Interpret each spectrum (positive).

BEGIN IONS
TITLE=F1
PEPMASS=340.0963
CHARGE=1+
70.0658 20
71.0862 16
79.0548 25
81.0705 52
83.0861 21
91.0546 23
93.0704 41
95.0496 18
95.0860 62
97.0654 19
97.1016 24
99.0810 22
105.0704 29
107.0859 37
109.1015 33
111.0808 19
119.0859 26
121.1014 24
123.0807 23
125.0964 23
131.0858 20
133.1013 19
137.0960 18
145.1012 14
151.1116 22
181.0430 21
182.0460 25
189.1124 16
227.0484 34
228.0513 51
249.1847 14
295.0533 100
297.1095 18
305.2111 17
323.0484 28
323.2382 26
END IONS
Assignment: Fragments with one fitting formula: 151.1116 C10H15O+, 145.1012 C11H13+, 137.0960 C9H13O+, 133.1013 C10H13+, 131.0858 C10H11+, 125.0964 C8H13O+, 123.0807 C8H11O+, 121.1014 C9H13+, 119.0859 C9H11+, 111.0808 C7H11O+, 109.1015 C8H13+, 107.0859 C8H11+, 105.0704 C8H9+, 99.0810 C6H11O+, 97.1016 C7H13+, 97.0654 C6H9O+, 95.0860 C7H11+, 95.0496 C6H7O+, 93.0704 C7H9+, 91.0546 C7H7+, 83.0861 C6H11+, 81.0705 C6H9+, 79.0548 C6H7+, 71.0862 C5H11+, 70.0658 C4H8N+. Commonly read as 91.0546 (benzyl or tropylium), 70.0658 (proline immonium), though other structures fit. Formula: undetermined. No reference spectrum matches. It comes off at 624 s.

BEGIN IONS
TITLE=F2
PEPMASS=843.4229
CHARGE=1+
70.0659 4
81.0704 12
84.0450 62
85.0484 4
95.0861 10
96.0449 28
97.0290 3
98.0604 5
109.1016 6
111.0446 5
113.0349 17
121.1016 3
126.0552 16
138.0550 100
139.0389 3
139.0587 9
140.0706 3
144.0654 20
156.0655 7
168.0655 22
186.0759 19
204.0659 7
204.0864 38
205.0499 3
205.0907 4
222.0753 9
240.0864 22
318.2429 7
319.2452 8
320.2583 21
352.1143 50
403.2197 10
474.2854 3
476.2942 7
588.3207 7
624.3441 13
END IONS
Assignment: Fragments with one fitting formula: 168.0655 C8H10NO3+, 156.0655 C7H10NO3+, 144.0654 C6H10NO3+, 138.0550 C7H8NO2+, 126.0552 C6H8NO2+, 113.0349 C4H5N2O2+, 111.0446 C6H7O2+, 109.1016 C8H13+, 98.0604 C5H8NO+, 96.0449 C5H6NO+, 95.0861 C7H11+, 84.0450 C4H6NO+, 81.0704 C6H9+. Commonly read as 84.0450 (glutamate or glutamine fragment), though other structures fit. Formula: undetermined. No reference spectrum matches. It comes off at 629 s.

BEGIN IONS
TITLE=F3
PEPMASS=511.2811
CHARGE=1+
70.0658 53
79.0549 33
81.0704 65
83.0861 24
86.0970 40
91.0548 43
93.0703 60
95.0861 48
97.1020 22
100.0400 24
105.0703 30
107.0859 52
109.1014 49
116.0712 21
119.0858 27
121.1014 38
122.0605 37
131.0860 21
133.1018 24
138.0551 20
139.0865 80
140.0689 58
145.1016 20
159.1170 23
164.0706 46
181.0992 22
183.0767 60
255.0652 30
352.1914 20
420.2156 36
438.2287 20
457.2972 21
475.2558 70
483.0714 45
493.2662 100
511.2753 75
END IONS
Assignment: Fragments with one fitting formula: 159.1170 C12H15+, 145.1016 C11H13+, 139.0865 C7H11N2O+, 138.0551 C7H8NO2+, 133.1018 C10H13+, 131.0860 C10H11+, 122.0605 C7H8NO+, 121.1014 C9H13+, 119.0858 C9H11+, 116.0712 C5H10NO2+, 109.1014 C8H13+, 107.0859 C8H11+, 105.0703 C8H9+, 100.0400 C4H6NO2+, 95.0861 C7H11+, 93.0703 C7H9+, 91.0548 C7H7+, 86.0970 C5H12N+, 83.0861 C6H11+, 81.0704 C6H9+, 79.0549 C6H7+, 70.0658 C4H8N+. Commonly read as 91.0548 (benzyl or tropylium), 86.0970 (leucine or isoleucine immonium), 70.0658 (proline immonium), though other structures fit. Formula: undetermined. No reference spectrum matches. It comes off at 632 s.

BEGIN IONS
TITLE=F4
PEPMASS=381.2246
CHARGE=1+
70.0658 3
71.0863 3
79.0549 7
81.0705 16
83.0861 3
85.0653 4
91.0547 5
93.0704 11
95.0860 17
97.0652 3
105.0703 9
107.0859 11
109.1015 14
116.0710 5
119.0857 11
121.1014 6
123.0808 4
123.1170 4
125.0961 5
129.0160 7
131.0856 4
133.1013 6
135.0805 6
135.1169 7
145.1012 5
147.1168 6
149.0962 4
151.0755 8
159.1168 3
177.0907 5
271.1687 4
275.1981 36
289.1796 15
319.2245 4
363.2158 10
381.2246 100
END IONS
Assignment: Best ion formula, uncertain: C19H34NaO6+. This ion alone may not settle the call. It comes off at 635 s.
Fragment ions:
m/z 381.2246 C19H34NaO6+ precursor
m/z 363.2158 C19H32NaO5+
m/z 319.2245 C18H32NaO3+
m/z 289.1796 C18H25O3+
m/z 275.1981 C16H28NaO2+
m/z 271.1687 C18H23O2+
m/z 177.0907 C11H13O2+
m/z 159.1168 C12H15+
m/z 151.0755 C9H11O2+
m/z 149.0962 C10H13O+
m/z 147.1168 C11H15+
m/z 145.1012 C11H13+
m/z 135.1169 C10H15+
m/z 135.0805 C9H11O+
m/z 133.1013 C10H13+
m/z 131.0856 C10H11+
m/z 129.0160 C3H6NaO4+
m/z 125.0961 C8H13O+
m/z 123.1170 C9H15+
m/z 123.0808 C8H11O+
m/z 121.1014 C9H13+
m/z 119.0857 C9H11+
m/z 109.1015 C8H13+
m/z 107.0859 C8H11+
m/z 105.0703 C8H9+
m/z 97.0652 C6H9O+
m/z 95.0860 C7H11+
m/z 93.0704 C7H9+
m/z 91.0547 C7H7+
m/z 85.0653 C5H9O+
m/z 83.0861 C6H11+
m/z 81.0705 C6H9+
m/z 79.0549 C6H7+
m/z 71.0863 C5H11+

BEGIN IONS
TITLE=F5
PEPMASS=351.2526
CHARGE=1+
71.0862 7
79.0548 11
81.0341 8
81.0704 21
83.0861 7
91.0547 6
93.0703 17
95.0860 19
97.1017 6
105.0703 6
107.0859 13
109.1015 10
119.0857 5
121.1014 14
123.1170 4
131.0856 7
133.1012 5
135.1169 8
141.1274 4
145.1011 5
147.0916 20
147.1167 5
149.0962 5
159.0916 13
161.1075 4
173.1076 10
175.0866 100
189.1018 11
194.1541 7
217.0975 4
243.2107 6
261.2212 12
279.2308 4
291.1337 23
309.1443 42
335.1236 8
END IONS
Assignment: The ion is C21H35O4+. This scan alone may not settle the call. Much of the strong signal is not assigned to this ion. It comes off at 637 s.

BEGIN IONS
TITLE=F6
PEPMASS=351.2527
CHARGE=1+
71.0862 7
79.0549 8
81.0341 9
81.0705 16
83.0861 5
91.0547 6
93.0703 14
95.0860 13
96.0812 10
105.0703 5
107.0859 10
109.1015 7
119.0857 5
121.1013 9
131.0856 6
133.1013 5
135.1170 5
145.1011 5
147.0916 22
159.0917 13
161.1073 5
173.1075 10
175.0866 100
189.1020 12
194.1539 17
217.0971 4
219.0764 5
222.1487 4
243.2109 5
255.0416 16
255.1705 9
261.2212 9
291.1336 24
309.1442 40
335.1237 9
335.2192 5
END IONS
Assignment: The ion is C21H35O4+. This scan alone may not settle the call. Much of the strong signal is not assigned to this ion. It comes off at 638 s.

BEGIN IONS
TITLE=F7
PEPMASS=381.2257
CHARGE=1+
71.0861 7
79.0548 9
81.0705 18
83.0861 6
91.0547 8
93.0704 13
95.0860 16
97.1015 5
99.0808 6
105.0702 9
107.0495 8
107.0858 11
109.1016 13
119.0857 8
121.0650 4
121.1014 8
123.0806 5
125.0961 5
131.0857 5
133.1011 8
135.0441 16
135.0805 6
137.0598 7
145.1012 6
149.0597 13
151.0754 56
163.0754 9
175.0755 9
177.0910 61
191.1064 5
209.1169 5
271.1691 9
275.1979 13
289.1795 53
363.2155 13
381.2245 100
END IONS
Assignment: Best ion formula, uncertain: C19H34NaO6+. This scan alone may not settle the call. It comes off at 639 s.
Fragment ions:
m/z 381.2245 C19H34NaO6+ precursor
m/z 363.2155 C19H32NaO5+
m/z 289.1795 C18H25O3+
m/z 275.1979 C16H28NaO2+
m/z 271.1691 C18H23O2+
m/z 209.1169 C12H17O3+
m/z 191.1064 C12H15O2+
m/z 177.0910 C11H13O2+
m/z 175.0755 C11H11O2+
m/z 163.0754 C10H11O2+
m/z 151.0754 C9H11O2+
m/z 149.0597 C9H9O2+
m/z 145.1012 C11H13+
m/z 137.0598 C8H9O2+
m/z 135.0805 C9H11O+
m/z 135.0441 C8H7O2+
m/z 133.1011 C10H13+
m/z 131.0857 C10H11+
m/z 125.0961 C8H13O+
m/z 123.0806 C8H11O+
m/z 121.1014 C9H13+
m/z 121.0650 C8H9O+
m/z 119.0857 C9H11+
m/z 109.1016 C8H13+
m/z 107.0858 C8H11+
m/z 107.0495 C7H7O+
m/z 105.0702 C8H9+
m/z 99.0808 C6H11O+
m/z 97.1015 C7H13+
m/z 95.0860 C7H11+
m/z 93.0704 C7H9+
m/z 91.0547 C7H7+
m/z 83.0861 C6H11+
m/z 81.0705 C6H9+
m/z 79.0548 C6H7+
m/z 71.0861 C5H11+

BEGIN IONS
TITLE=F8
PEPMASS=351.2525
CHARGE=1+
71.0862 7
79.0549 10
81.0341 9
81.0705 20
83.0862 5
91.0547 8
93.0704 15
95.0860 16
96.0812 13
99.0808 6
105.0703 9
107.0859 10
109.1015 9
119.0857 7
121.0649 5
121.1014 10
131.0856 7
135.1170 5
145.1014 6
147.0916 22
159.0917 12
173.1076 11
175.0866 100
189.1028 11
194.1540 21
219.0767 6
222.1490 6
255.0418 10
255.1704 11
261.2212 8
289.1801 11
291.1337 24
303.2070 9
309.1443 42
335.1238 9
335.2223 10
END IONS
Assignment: The ion is C21H35O4+. This scan alone may not settle the call. Much of the strong signal is not assigned to this ion. It comes off at 640 s.

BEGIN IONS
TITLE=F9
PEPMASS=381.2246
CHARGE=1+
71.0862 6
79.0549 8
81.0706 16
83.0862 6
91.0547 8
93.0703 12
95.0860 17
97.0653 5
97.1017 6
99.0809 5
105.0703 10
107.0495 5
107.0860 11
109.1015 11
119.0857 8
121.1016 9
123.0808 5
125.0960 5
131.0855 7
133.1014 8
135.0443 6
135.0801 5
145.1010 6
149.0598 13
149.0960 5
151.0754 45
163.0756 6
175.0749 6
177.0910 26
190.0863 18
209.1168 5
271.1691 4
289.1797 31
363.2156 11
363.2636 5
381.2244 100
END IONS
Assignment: Ion C19H34NaO6+, likely [M+Na]+ of C19H34O6; structure open. This scan alone may not settle the call. It comes off at 640 s.
Fragment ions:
m/z 381.2244 C19H34NaO6+ precursor
m/z 363.2156 C19H32NaO5+
m/z 289.1797 C18H25O3+
m/z 271.1691 C18H23O2+
m/z 209.1168 C12H17O3+
m/z 177.0910 C11H13O2+
m/z 175.0749 C11H11O2+
m/z 163.0756 C10H11O2+
m/z 151.0754 C9H11O2+
m/z 149.0960 C10H13O+
m/z 149.0598 C9H9O2+
m/z 145.1010 C11H13+
m/z 135.0801 C9H11O+
m/z 135.0443 C8H7O2+
m/z 133.1014 C10H13+
m/z 131.0855 C10H11+
m/z 125.0960 C8H13O+
m/z 123.0808 C8H11O+
m/z 121.1016 C9H13+
m/z 119.0857 C9H11+
m/z 109.1015 C8H13+
m/z 107.0860 C8H11+
m/z 107.0495 C7H7O+
m/z 105.0703 C8H9+
m/z 99.0809 C6H11O+
m/z 97.1017 C7H13+
m/z 97.0653 C6H9O+
m/z 95.0860 C7H11+
m/z 93.0703 C7H9+
m/z 91.0547 C7H7+
m/z 83.0862 C6H11+
m/z 81.0706 C6H9+
m/z 79.0549 C6H7+
m/z 71.0862 C5H11+

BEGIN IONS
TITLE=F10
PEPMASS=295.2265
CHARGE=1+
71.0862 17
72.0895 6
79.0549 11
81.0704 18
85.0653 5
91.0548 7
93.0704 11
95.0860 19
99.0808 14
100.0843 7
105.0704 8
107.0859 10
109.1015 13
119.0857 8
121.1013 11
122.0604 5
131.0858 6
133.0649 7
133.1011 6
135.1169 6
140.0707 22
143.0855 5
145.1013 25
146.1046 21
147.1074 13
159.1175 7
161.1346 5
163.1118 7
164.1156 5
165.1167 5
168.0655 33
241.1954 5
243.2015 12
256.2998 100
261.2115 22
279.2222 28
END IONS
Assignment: Ion C18H31O3+, likely [M+H]+ of C18H30O3; structure open. Much of the strong signal is not assigned to this ion. It comes off at 641 s.

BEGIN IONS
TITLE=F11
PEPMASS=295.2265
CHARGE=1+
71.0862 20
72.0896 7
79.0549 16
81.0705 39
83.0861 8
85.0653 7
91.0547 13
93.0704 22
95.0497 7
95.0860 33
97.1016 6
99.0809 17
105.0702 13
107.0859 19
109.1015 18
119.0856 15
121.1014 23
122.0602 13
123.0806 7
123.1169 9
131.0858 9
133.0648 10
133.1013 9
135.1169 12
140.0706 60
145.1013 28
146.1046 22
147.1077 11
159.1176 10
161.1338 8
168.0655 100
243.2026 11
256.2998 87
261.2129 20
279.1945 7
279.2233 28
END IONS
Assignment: Ion C18H31O3+, likely [M+H]+ of C18H30O3; structure open. Much of the strong signal is not assigned to this ion. It comes off at 643 s.

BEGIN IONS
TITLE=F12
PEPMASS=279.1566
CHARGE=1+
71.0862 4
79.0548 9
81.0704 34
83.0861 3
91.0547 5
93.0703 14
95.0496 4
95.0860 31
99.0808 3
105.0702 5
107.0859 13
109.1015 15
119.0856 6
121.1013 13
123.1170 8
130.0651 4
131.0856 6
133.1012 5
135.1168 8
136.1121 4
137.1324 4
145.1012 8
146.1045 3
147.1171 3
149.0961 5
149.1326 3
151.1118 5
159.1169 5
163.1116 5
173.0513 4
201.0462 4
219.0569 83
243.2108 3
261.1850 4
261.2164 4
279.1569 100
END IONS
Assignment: The ion is C14H24NaO4+. It comes off at 643 s.
Fragment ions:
m/z 279.1569 C14H24NaO4+ precursor
m/z 163.1116 C11H15O+
m/z 159.1169 C12H15+
m/z 151.1118 C10H15O+
m/z 149.1326 C11H17+
m/z 149.0961 C10H13O+
m/z 147.1171 C11H15+
m/z 145.1012 C11H13+
m/z 137.1324 C10H17+
m/z 135.1168 C10H15+
m/z 133.1012 C10H13+
m/z 131.0856 C10H11+
m/z 123.1170 C9H15+
m/z 121.1013 C9H13+
m/z 119.0856 C9H11+
m/z 109.1015 C8H13+
m/z 107.0859 C8H11+
m/z 105.0702 C8H9+
m/z 99.0808 C6H11O+
m/z 95.0860 C7H11+
m/z 95.0496 C6H7O+
m/z 93.0703 C7H9+
m/z 91.0547 C7H7+
m/z 83.0861 C6H11+
m/z 81.0704 C6H9+
m/z 79.0548 C6H7+
m/z 71.0862 C5H11+

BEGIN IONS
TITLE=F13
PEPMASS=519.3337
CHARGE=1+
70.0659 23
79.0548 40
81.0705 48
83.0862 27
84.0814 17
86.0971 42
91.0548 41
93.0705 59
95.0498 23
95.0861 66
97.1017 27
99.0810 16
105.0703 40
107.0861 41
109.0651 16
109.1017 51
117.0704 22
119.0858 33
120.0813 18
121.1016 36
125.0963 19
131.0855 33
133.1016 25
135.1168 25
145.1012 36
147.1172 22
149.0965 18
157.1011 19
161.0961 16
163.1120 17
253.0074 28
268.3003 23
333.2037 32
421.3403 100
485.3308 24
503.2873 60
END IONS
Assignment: Fragments with one fitting formula: 163.1120 C11H15O+, 157.1011 C12H13+, 149.0965 C10H13O+, 147.1172 C11H15+, 145.1012 C11H13+, 135.1168 C10H15+, 133.1016 C10H13+, 131.0855 C10H11+, 125.0963 C8H13O+, 121.1016 C9H13+, 120.0813 C8H10N+, 119.0858 C9H11+, 117.0704 C9H9+, 109.1017 C8H13+, 109.0651 C7H9O+, 107.0861 C8H11+, 105.0703 C8H9+, 99.0810 C6H11O+, 97.1017 C7H13+, 95.0861 C7H11+, 95.0498 C6H7O+, 93.0705 C7H9+, 91.0548 C7H7+, 86.0971 C5H12N+, 84.0814 C5H10N+, 83.0862 C6H11+, 81.0705 C6H9+, 79.0548 C6H7+. Commonly read as 120.0813 (phenylalanine immonium), 91.0548 (benzyl or tropylium), 86.0971 (leucine or isoleucine immonium), though other structures fit. Formula: undetermined. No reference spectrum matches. It comes off at 644 s.

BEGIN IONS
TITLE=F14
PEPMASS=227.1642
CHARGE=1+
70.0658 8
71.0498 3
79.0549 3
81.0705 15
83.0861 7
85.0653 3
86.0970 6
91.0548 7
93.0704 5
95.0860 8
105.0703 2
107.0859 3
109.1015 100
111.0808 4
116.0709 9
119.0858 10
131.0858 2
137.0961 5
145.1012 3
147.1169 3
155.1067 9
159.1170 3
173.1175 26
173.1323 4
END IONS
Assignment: Ion C13H23O3+, likely [M+H]+ of C13H22O3; structure open. It comes off at 646 s.
Fragment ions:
m/z 173.1175 C9H17O3+
m/z 155.1067 C9H15O2+
m/z 137.0961 C9H13O+
m/z 119.0858 C9H11+
m/z 111.0808 C7H11O+
m/z 109.1015 C8H13+
m/z 95.0860 C7H11+
m/z 93.0704 C7H9+
m/z 91.0548 C7H7+
m/z 83.0861 C6H11+
m/z 81.0705 C6H9+

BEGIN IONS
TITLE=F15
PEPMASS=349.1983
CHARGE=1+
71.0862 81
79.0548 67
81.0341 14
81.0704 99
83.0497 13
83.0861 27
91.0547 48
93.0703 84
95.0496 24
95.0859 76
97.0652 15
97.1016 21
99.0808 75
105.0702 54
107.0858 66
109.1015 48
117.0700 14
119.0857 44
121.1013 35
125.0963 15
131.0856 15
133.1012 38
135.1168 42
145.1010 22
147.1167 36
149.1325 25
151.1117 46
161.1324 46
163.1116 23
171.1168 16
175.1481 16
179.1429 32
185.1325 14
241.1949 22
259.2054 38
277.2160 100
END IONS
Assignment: Ion C18H30NaO5+, likely [M+Na]+ of C18H30O5; structure open. Likely class: Prenol lipids. This scan alone may not settle the call. It comes off at 647 s.
Fragment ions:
m/z 185.1325 C14H17+
m/z 179.1429 C12H19O+
m/z 175.1481 C13H19+
m/z 171.1168 C13H15+
m/z 163.1116 C11H15O+
m/z 161.1324 C12H17+
m/z 151.1117 C10H15O+
m/z 149.1325 C11H17+
m/z 147.1167 C11H15+
m/z 145.1010 C11H13+
m/z 135.1168 C10H15+
m/z 133.1012 C10H13+
m/z 131.0856 C10H11+
m/z 125.0963 C8H13O+
m/z 121.1013 C9H13+
m/z 119.0857 C9H11+
m/z 117.0700 C9H9+
m/z 109.1015 C8H13+
m/z 107.0858 C8H11+
m/z 105.0702 C8H9+
m/z 99.0808 C6H11O+
m/z 97.1016 C7H13+
m/z 97.0652 C6H9O+
m/z 95.0859 C7H11+
m/z 95.0496 C6H7O+
m/z 93.0703 C7H9+
m/z 91.0547 C7H7+
m/z 83.0861 C6H11+
m/z 83.0497 C5H7O+
m/z 81.0704 C6H9+
m/z 81.0341 C5H5O+
m/z 79.0548 C6H7+
m/z 71.0862 C5H11+

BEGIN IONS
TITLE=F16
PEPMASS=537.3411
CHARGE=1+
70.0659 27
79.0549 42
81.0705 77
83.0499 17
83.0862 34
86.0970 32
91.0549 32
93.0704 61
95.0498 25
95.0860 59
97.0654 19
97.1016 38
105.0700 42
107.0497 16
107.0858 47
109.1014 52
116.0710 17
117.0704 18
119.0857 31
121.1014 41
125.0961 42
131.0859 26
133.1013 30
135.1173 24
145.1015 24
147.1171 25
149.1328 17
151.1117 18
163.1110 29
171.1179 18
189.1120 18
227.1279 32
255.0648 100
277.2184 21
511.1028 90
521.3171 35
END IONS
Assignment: Fragments with one fitting formula: 151.1117 C10H15O+, 149.1328 C11H17+, 147.1171 C11H15+, 145.1015 C11H13+, 135.1173 C10H15+, 133.1013 C10H13+, 131.0859 C10H11+, 125.0961 C8H13O+, 121.1014 C9H13+, 119.0857 C9H11+, 117.0704 C9H9+, 116.0710 C5H10NO2+, 109.1014 C8H13+, 107.0858 C8H11+, 107.0497 C7H7O+, 105.0700 C8H9+, 97.1016 C7H13+, 97.0654 C6H9O+, 95.0860 C7H11+, 95.0498 C6H7O+, 93.0704 C7H9+, 91.0549 C7H7+, 86.0970 C5H12N+, 83.0862 C6H11+, 83.0499 C5H7O+, 81.0705 C6H9+, 79.0549 C6H7+, 70.0659 C4H8N+. Commonly read as 91.0549 (benzyl or tropylium), 86.0970 (leucine or isoleucine immonium), 70.0659 (proline immonium), though other structures fit. Formula: undetermined. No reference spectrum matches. It comes off at 647 s.

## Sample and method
Organism or sample type: Streptomyces clavuligerus
Instrument: Q Exactive
Run details: genotype: nocE overexpression; extract: methanol
Title: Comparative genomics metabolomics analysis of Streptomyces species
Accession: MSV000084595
